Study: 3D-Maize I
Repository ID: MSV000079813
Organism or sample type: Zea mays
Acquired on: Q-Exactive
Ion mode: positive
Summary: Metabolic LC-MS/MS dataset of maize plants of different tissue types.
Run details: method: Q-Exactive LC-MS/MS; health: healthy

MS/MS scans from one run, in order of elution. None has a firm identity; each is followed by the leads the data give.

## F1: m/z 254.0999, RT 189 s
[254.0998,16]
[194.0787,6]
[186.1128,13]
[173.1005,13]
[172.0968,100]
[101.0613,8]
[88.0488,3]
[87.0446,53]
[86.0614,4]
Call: [M+Na]+ of C10H17NO5; best candidate, uncertain: 2-[acetyl(2-acetyloxyethyl)amino]ethyl acetate, CC(=O)OCCN(CCOC(C)=O)C(C)=O. Likely class: Carboxylic acids and derivatives.
Annotated peaks: 87.0446 = C4H7O2+; 172.0968 = C8H14NO3+ (loss of C2H3NaO2); 186.1128 = C9H16NO3+ (loss of CHNaO2); 194.0787 = C8H13NNaO3+ (loss of C2H4O2); 254.0998 = C10H17NNaO5+ (precursor)
Candidates for C10H17NO5 [M+Na]+, with the chance of each: 2-[acetyl(2-acetyloxyethyl)amino]ethyl acetate, CC(=O)OCCN(CCOC(C)=O)C(C)=O: 0.65; not listed: 0.35

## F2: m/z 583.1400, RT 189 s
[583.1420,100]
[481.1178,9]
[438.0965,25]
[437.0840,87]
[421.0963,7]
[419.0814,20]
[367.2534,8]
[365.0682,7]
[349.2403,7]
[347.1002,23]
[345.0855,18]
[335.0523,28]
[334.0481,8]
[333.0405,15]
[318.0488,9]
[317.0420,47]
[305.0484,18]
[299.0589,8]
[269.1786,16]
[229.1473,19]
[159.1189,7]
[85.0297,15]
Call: Likely Apimaysin, CC1OC(c2c(O)cc3oc(-c4ccc(O)cc4)cc(=O)c3c2O)C(OC2OC(C)C(O)C(O)C2O)C(O)C1=O or a close isomer (C27H28O13, [M+Na]+).
Annotated peaks: 299.0589 = C7H16NaO11+; 305.0484 = C9H14NaO10+; 317.0420 = C17H10NaO5+; 335.0523 = C17H12NaO6+; 365.0682 = C11H18NaO12+; 437.0840 = C21H18NaO9+; 438.0965 = C23H18O9+•; 583.1420 = C27H28NaO13+ (precursor)
Candidates for C27H28O13 [M+Na]+, with the chance of each: Apimaysin, CC1OC(c2c(O)cc3oc(-c4ccc(O)cc4)cc(=O)c3c2O)C(OC2OC(C)C(O)C(O)C2O)C(O)C1=O: 0.21; not listed: 0.79

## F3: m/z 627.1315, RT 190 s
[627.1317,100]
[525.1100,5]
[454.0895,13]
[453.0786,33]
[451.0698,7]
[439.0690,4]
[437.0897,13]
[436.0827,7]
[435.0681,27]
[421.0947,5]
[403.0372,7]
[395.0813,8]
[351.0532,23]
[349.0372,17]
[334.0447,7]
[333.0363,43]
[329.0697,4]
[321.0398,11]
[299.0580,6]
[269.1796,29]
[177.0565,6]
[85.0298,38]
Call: Likely formula C28H28O15 ([M+Na]+, ion C28H28NaO15+). Another ion of the same compound would help confirm this.
Annotated peaks: 299.0580 = C7H16NaO11+; 329.0697 = C8H18NaO12+; 333.0363 = C17H10NaO6+; 334.0447 = C17H11NaO6+•; 349.0372 = C10H14NaO12+; 351.0532 = C10H16NaO12+; 435.0681 = C21H16NaO9+; 436.0827 = C14H21NaO14+•; 439.0690 = C13H20NaO15+; 451.0698 = C14H20NaO15+; 453.0786 = C21H18NaO10+; 627.1317 = C28H28NaO15+ (precursor)

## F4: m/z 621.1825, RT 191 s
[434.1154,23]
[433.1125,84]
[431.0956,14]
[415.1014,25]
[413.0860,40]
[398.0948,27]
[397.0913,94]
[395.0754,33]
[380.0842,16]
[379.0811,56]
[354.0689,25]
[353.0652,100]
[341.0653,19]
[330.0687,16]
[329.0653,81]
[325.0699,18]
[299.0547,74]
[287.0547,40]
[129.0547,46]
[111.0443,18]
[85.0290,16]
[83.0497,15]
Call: [M+H]+ of C29H32O15; a weak lead is CC(=O)OC1C(OC2C(c3c(O)cc4oc(-c5ccc(O)cc5)cc(=O)c4c3O)OC(CO)C(O)C2O)OC(C)C(O)C1O or something close to it.
Annotated peaks: 83.0497 = C5H7O+; 85.0290 = C4H5O2+; 111.0443 = C6H7O2+; 129.0547 = C6H9O3+; 287.0547 = C15H11O6+; 299.0547 = C16H11O6+; 325.0699 = C18H13O6+; 329.0653 = C17H13O7+; 341.0653 = C18H13O7+; 353.0652 = C19H13O7+; 379.0811 = C21H15O7+; 395.0754 = C21H15O8+; 397.0913 = C21H17O8+; 413.0860 = C21H17O9+; 415.1014 = C21H19O9+; 433.1125 = C21H21O10+

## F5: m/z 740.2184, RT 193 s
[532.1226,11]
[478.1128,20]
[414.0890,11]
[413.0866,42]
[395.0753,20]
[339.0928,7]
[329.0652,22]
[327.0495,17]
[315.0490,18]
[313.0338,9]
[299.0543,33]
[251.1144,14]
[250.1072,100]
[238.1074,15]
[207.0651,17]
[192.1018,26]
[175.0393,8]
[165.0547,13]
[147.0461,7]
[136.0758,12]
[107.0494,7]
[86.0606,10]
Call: Likely formula C36H37NO16 ([M+H]+, ion C36H38NO16+).
Annotated peaks: 86.0606 = C4H8NO+; 107.0494 = C7H7O+; 136.0758 = C8H10NO+; 165.0547 = C9H9O3+; 175.0393 = C10H7O3+; 192.1018 = C11H14NO2+; 207.0651 = C11H11O4+; 238.1074 = C12H16NO4+; 250.1072 = C13H16NO4+; 299.0543 = C16H11O6+; 313.0338 = C16H9O7+; 327.0495 = C17H11O7+; 329.0652 = C17H13O7+; 339.0928 = C12H19O11+; 395.0753 = C21H15O8+; 413.0866 = C21H17O9+; 478.1128 = C25H20NO9+

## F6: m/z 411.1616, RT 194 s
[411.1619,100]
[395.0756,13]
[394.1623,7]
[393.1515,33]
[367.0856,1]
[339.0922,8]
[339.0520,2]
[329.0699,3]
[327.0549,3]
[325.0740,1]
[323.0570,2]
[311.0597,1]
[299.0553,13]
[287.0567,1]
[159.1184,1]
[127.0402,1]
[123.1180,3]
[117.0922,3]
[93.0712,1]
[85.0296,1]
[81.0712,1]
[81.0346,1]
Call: Likely formula C18H28O9 ([M+Na]+, ion C18H28NaO9+). Another ion of the same compound would help confirm this.
Annotated peaks: 81.0346 = C5H5O+; 117.0922 = C6H13O2+; 123.1180 = C9H15+; 393.1515 = C18H26NaO8+ (loss of H2O); 394.1623 = C18H27NaO8+•; 411.1619 = C18H28NaO9+ (precursor)

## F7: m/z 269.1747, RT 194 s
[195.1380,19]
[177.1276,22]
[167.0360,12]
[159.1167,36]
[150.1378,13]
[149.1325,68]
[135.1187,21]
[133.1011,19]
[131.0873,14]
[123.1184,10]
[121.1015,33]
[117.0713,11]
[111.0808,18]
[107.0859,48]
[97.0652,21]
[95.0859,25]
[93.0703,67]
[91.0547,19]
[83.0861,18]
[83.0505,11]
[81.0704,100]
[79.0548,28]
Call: Tentative formulas, best first: C15H25O4+, score 0.81. Top candidate: [M+H]+ of C15H24O4. Under C15H25O4+: fragments: 195.1380 C12H19O2+, 177.1276 C12H17O+, 159.1167 C12H15+, 149.1325 C11H17+, 133.1011 C10H13+, 121.1015 C9H13+, 111.0808 C7H11O+, 107.0859 C8H11+, 97.0652 C6H9O+, 95.0859 C7H11+, 93.0703 C7H9+, 91.0547 C7H7+, 83.0861 C6H11+, 81.0704 C6H9+, 79.0548 C6H7+. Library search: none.

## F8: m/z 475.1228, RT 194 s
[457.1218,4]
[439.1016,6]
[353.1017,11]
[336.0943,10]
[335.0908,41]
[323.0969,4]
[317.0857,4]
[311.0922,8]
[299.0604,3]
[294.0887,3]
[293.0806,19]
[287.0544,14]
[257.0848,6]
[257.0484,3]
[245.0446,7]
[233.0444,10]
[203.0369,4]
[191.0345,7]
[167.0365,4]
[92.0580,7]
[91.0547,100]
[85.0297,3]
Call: Ion formula probably C23H23O11+.
Annotated peaks: 91.0547 = C7H7+; 191.0345 = C10H7O4+; 233.0444 = C12H9O5+; 245.0446 = C13H9O5+; 287.0544 = C15H11O6+; 293.0806 = C18H13O4+; 311.0922 = C18H15O5+; 335.0908 = C20H15O5+; 353.1017 = C20H17O6+; 439.1016 = C23H19O9+ (loss of 2 H2O)
